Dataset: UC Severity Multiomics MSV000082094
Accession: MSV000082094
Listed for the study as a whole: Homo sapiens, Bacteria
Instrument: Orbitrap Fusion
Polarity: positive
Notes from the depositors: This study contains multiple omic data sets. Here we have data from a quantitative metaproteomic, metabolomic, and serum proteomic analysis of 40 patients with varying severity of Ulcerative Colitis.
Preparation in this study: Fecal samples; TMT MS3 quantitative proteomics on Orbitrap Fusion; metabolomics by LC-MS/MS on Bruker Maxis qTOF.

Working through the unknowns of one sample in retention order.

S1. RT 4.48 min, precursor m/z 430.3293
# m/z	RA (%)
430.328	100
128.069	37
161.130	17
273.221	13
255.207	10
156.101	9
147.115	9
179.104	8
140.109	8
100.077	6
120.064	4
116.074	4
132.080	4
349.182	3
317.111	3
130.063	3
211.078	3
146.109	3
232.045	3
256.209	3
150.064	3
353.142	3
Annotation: Ion formula probably C27H44NO3+. (p = 0.80).
Peak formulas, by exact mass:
  430.328 precursor
  273.221 C19H29O+
  156.101 C8H14NO2+
  147.115 C11H15+
  132.080 C9H10N+
  128.069 C6H10NO2+
  100.077 C5H10NO+

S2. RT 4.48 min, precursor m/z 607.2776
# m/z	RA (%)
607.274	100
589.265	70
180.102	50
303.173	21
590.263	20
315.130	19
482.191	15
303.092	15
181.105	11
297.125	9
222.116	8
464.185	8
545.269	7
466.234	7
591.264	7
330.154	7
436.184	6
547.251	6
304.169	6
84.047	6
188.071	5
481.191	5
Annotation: Formula candidates: C37H39N2O6+, score 0.29. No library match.

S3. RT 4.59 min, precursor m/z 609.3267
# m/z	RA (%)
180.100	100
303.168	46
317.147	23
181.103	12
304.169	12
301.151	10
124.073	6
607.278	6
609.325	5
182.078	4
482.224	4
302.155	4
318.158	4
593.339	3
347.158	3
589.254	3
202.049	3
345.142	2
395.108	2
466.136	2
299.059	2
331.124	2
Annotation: Likely formula C33H44N4O7 ([M+H]+, ion C33H45N4O7+). (p = 0.83).
Possible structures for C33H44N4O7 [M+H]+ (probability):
  CCC1=C(C)C(Cc2[nH]c(Cc3[nH]c(CC4NC(=O)C(C)=C4CCO)c(C)c3CCC(=O)O)c(CCC(=O)O)c2C)NC1=O: 0.30
  CC=C1C(=O)NC(Cc2[nH]c(Cc3[nH]c(=CC4NC(=O)C(C)C4CC)c(=CO)c3CCC(=O)O)c(CCC(=O)O)c2C)C1C: 0.04
  CCC1C(=O)NC(Cc2[nH]c(Cc3[nH]c(C=C4NC(=O)C(C)C4CC)c(C)c3CCC(=O)O)c(CCC(=O)O)c2C)C1=CO: 0.04
  something else: 0.62
Peak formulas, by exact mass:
  609.325 precursor
  303.168 C17H23N2O3+
  301.151 C12H21N4O5+

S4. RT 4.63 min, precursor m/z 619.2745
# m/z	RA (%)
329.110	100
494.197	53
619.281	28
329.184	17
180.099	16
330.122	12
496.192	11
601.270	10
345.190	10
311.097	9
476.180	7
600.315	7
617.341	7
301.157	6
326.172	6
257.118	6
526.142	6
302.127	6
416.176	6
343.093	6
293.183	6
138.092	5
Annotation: Likely formula C33H38N4O8 ([M+H]+, ion C33H39N4O8+). Class: Tetrapyrroles and derivatives. This scan alone may not settle the call. (p = 0.87).
Peak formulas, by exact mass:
  619.281 precursor
  496.192 C27H30NO8+
  494.197 C31H28NO5+
  330.122 C20H16N3O2+
  329.184 C19H25N2O3+
  311.097 C12H15N4O6+
  302.127 C19H16N3O+
  257.118 C16H17O3+

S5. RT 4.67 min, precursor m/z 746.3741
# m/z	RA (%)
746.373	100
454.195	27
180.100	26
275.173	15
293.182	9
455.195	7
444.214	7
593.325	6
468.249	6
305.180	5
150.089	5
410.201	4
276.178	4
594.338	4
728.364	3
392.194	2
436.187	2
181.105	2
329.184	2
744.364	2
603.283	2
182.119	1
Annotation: Mass differences fit H2O to 728.364. Formula candidates: C45H52N3O7+, score 0.10. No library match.

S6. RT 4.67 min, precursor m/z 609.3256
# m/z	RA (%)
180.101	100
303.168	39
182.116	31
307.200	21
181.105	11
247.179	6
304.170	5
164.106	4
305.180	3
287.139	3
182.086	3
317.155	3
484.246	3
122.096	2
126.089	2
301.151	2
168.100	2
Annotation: Ion formula probably C33H45N4O7+. (p = 0.70).
Possible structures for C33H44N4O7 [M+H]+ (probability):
  CCC1=C(C)C(Cc2[nH]c(Cc3[nH]c(CC4NC(=O)C(C)=C4CCO)c(C)c3CCC(=O)O)c(CCC(=O)O)c2C)NC1=O: 0.19
  something else: 0.81
Peak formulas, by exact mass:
  307.200 C17H27N2O3+
  303.168 C17H23N2O3+
  247.179 C15H23N2O+
  182.116 C10H16NO2+
  164.106 C10H14NO+

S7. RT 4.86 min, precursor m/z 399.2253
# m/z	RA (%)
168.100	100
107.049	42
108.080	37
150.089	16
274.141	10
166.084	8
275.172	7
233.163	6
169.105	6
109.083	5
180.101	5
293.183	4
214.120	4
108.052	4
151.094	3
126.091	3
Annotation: Likely formula C23H30N2O4 ([M+H]+, ion C23H31N2O4+). (p = 0.84).
Peak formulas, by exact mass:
  293.183 C16H25N2O3+
  275.172 C16H23N2O2+
  274.141 C16H20NO3+
  233.163 C14H21N2O+
  168.100 C9H14NO2+
  166.084 C9H12NO2+
  108.080 C7H10N+
  107.049 C7H7O+

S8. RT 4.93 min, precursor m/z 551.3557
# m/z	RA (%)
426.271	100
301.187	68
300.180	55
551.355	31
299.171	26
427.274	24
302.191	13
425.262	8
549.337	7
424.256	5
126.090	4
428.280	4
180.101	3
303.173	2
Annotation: Ion formula probably C32H47N4O4+. (p = 0.50).
Peak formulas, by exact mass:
  551.355 precursor
  426.271 C25H36N3O3+
  424.256 C25H34N3O3+
  299.171 C13H23N4O4+

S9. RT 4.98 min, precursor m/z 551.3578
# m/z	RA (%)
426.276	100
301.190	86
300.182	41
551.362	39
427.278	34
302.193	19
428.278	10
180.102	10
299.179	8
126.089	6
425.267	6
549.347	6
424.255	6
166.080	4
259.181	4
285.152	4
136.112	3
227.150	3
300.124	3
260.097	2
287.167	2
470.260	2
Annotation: Ion formula probably C32H47N4O4+. (p = 0.50).
Peak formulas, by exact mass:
  551.362 precursor
  425.267 C27H37O4+
  424.255 C25H34N3O3+
  301.190 C18H25N2O2+
  299.179 C23H23+
  259.181 C16H23N2O+

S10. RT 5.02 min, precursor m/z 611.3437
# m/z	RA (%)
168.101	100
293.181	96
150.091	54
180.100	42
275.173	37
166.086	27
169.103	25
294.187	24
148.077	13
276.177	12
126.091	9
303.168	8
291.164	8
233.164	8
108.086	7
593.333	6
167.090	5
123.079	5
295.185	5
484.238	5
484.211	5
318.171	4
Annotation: Likely formula C33H46N4O7 ([M+H]+, ion C33H47N4O7+). Class: Tetrapyrroles and derivatives. (p = 0.82).
Peak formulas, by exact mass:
  593.333 C33H45N4O6+
  484.238 C26H34N3O6+
  303.168 C17H23N2O3+
  293.181 C11H25N4O5+
  291.164 C11H23N4O5+
  233.164 C14H21N2O+
  168.101 C9H14NO2+
  166.086 C9H12NO2+
  150.091 C9H12NO+
  126.091 C7H12NO+

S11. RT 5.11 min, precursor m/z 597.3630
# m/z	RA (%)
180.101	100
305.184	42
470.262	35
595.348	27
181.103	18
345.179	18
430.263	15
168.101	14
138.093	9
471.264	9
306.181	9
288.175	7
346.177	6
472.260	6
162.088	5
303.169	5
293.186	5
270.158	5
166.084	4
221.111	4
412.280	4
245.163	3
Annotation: Tentatively Stercobilinogen, CCC1C(=O)NC(Cc2[nH]c(Cc3[nH]c(CC4NC(=O)C(C)C4CC)c(C)c3CCC(=O)O)c(CCC(=O)O)c2C)C1C (C33H48N4O6, [M+H]+). Class: Tetrapyrroles and derivatives. This scan alone may not settle the call. (p = 0.55).
Possible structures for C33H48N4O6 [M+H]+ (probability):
  Stercobilinogen, CCC1C(=O)NC(Cc2[nH]c(Cc3[nH]c(CC4NC(=O)C(C)C4CC)c(C)c3CCC(=O)O)c(CCC(=O)O)c2C)C1C: 0.55
  something else: 0.45
Peak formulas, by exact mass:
  470.262 C26H36N3O5+
  345.179 C19H25N2O4+
  306.181 C16H24N3O3+
  305.184 C17H25N2O3+
  303.169 C17H23N2O3+
  293.186 C16H25N2O3+
  288.175 C21H22N+
  270.158 C16H20N3O+
  168.101 C9H14NO2+

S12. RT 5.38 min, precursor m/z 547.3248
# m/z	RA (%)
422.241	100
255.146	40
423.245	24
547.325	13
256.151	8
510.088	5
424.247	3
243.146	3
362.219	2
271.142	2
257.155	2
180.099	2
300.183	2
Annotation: Likely formula C32H42N4O4 ([M+H]+, ion C32H43N4O4+). Class: Tetrapyrroles and derivatives. (p = 0.80).
Peak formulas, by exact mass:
  547.325 precursor
  422.241 C25H32N3O3+

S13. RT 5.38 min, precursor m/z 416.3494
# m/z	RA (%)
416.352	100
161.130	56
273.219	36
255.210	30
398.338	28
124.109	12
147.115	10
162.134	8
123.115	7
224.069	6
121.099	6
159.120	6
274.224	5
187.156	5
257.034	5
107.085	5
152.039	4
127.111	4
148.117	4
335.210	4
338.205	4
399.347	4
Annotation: Composition C27H46NO2+; not identified further. Class: Steroids and steroid derivatives. This scan alone may not settle the call. (p = 0.98).
Peak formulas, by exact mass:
  416.352 precursor
  398.338 C27H44NO+
  273.219 C19H29O+
  255.210 C19H27+
  147.115 C11H15+
  127.111 C8H15O+
  107.085 C8H11+

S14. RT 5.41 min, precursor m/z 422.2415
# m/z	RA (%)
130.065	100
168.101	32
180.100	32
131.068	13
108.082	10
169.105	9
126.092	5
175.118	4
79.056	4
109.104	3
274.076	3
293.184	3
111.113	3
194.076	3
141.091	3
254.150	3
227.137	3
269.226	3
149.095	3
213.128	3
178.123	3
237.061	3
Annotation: Likely formula C25H31N3O3 ([M+H]+, ion C25H32N3O3+). (p = 0.87).
Peak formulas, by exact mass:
  168.101 C9H14NO2+
  130.065 C9H8N+
  126.092 C7H12NO+

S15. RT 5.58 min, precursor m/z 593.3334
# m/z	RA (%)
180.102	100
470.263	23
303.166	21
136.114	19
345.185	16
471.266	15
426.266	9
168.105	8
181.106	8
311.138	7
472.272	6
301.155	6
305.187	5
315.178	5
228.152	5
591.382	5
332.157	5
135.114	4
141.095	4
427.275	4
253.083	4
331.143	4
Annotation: Likely formula C33H44N4O6 ([M+H]+, ion C33H45N4O6+). Class: Tetrapyrroles and derivatives. (p = 0.77).
Possible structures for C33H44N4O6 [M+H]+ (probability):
  Urobilinogen, CCC1=C(C)C(Cc2[nH]c(Cc3[nH]c(CC4NC(=O)C(C)=C4CC)c(C)c3CCC(=O)O)c(CCC(=O)O)c2C)NC1=O: 0.47
  something else: 0.53
Peak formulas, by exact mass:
  471.266 C30H35N2O3+
  470.263 C26H36N3O5+
  427.275 C29H35N2O+
  345.185 C24H25O2+
  332.157 C17H22N3O4+
  331.143 C21H19N2O2+
  311.138 C18H19N2O3+
  303.166 C12H23N4O5+
  301.155 C17H21N2O3+
  135.114 C5H15N2O2+

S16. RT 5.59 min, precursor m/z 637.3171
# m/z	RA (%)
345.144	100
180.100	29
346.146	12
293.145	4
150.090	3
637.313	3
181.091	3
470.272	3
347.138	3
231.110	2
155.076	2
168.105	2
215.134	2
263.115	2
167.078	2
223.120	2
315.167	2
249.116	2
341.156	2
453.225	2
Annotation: Ion formula probably C34H45N4O8+. (p = 0.64).
Peak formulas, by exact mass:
  345.144 C18H21N2O5+
  293.145 C10H21N4O6+

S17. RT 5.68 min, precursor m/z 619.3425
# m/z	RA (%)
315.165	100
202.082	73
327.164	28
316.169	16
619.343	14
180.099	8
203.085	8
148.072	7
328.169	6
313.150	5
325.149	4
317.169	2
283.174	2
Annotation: Likely Stercobilinogen, CCC1C(=O)NC(Cc2[nH]c(Cc3[nH]c(CC4NC(=O)C(C)C4CC)c(C)c3CCC(=O)O)c(CCC(=O)O)c2C)C1C (C33H48N4O6, [M+Na]+). (p = 0.76).
Possible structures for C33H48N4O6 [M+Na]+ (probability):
  Stercobilinogen, CCC1C(=O)NC(Cc2[nH]c(Cc3[nH]c(CC4NC(=O)C(C)C4CC)c(C)c3CCC(=O)O)c(CCC(=O)O)c2C)C1C: 0.76
  something else: 0.24

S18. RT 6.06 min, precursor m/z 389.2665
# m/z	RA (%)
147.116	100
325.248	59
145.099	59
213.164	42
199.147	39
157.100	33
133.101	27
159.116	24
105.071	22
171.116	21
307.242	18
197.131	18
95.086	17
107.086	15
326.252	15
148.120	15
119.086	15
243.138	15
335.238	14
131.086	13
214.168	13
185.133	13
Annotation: Tentatively 3,12-Diketocholanic acid, CC(CCC(=O)O)C1CCC2C3CCC4CC(=O)CCC4(C)C3CC(=O)C12C (C24H36O4, [M+H]+). Class: Steroids and steroid derivatives. (p = 0.67).
Possible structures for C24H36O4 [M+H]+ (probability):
  3,12-Diketocholanic acid, CC(CCC(=O)O)C1CCC2C3CCC4CC(=O)CCC4(C)C3CC(=O)C12C: 0.67
  7,12-Dioxo-5beta-cholan-24-oic acid, CC(CCC(=O)O)C1CCC2C3C(=O)CC4CCCCC4(C)C3CC(=O)C12C: 0.03
  something else: 0.30
Peak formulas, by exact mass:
  335.238 C24H31O+
  307.242 C23H31+
  243.138 C16H19O2+
  213.164 C16H21+
  199.147 C15H19+
  197.131 C15H17+
  185.133 C14H17+
  171.116 C13H15+
  159.116 C12H15+
  157.100 C12H13+
  147.116 C11H15+
  133.101 C10H13+
  131.086 C10H11+
  119.086 C9H11+
  107.086 C8H11+
  95.086 C7H11+

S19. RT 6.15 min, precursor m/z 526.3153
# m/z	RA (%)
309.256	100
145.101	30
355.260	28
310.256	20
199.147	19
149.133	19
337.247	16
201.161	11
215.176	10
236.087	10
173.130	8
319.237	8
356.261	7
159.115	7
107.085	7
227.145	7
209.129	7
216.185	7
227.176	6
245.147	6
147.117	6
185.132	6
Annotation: Low-mass fragments fit 149.133 C11H17+, 147.117 C11H15+, 145.101 C11H13+. Formula candidates: C26H49NNaO6S+, score 0.09. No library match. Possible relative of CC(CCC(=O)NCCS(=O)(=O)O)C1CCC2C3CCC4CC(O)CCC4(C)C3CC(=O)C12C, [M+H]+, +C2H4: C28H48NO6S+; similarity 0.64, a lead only.

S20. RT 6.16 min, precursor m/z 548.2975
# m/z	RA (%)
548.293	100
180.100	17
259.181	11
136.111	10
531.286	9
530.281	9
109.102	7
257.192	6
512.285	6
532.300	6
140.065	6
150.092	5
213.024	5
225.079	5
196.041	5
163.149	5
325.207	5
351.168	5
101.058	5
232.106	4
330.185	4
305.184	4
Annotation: Low-mass fragments fit 163.149 C12H19+, 109.102 C8H13+. No confident formula. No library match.

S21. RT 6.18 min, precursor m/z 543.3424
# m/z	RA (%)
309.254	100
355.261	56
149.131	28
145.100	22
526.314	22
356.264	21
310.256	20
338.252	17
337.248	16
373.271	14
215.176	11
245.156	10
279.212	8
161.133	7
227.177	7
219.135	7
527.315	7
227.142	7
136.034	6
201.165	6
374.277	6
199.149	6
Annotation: Ion formula probably C31H47N2O6+. (p = 0.56).
Possible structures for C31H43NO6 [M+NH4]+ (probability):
  Cc1ccc(OC(=O)CCC(C)C2CCC3C4CCC5CC(O)CCC5(C)C4CC(=O)C23C)c([N+](=O)[O-])c1 (in silico): 0.06
  CC(CCC(=O)Nc1ccc(O)c(C(=O)O)c1)C1CCC2C3CCC4CC(O)CCC4(C)C3CC(=O)C12C (in silico): 0.04
  something else: 0.90
Peak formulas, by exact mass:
  526.314 C31H44NO6+
  338.252 C16H36NO6+
  337.248 C19H33N2O3+
  309.254 C18H33N2O2+
  279.212 C21H27+
  227.177 C17H23+
  227.142 C16H19O+
  219.135 C9H19N2O4+
  215.176 C11H23N2O2+
  201.165 C15H21+
  199.149 C15H19+
  161.133 C12H17+
  149.131 C11H17+
  145.100 C11H13+

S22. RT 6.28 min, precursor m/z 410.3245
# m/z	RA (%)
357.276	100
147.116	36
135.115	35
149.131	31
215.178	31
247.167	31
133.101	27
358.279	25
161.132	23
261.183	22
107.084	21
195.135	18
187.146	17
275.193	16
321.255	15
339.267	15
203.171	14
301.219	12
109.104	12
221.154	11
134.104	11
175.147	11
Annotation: [M+NH4]+ of C24H40O4; probably Deoxycholic acid, CC(CCC(=O)O)C1CCC2C3CCC4CC(O)CCC4(C)C3CC(O)C12C or a near isomer. Class: Steroids and steroid derivatives. (p = 0.80).
Possible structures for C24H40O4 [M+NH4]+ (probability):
  Deoxycholic acid, CC(CCC(=O)O)C1CCC2C3CCC4CC(O)CCC4(C)C3CC(O)C12C: 0.39
  Hyodeoxycholic acid, CC(CCC(=O)O)C1CCC2C3CC(O)C4CC(O)CCC4(C)C3CCC12C: 0.08
  ChenoDeoxyCholic acid, CC(CCC(=O)O)C1CCC2C3C(O)CC4CC(O)CCC4(C)C3CCC12C: 0.08
  CC(CCC(=O)O)C1CCC2C3CCC4CC(O)CCC4(C)C3C(O)CC12C: 0.04
  11beta,12beta-Dihydroxy-5beta-cholan-24-oic Acid, CC(CCC(=O)O)C1CCC2C3CCC4CCCCC4(C)C3C(O)C(O)C12C: 0.04
  something else: 0.37
Peak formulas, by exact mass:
  357.276 C24H37O2+
  339.267 C24H35O+
  321.255 C24H33+
  221.154 C14H21O2+
  215.178 C16H23+
  175.147 C13H19+
  161.132 C12H17+
  149.131 C11H17+
  147.116 C11H15+
  135.115 C10H15+
  133.101 C10H13+
  107.084 C8H11+
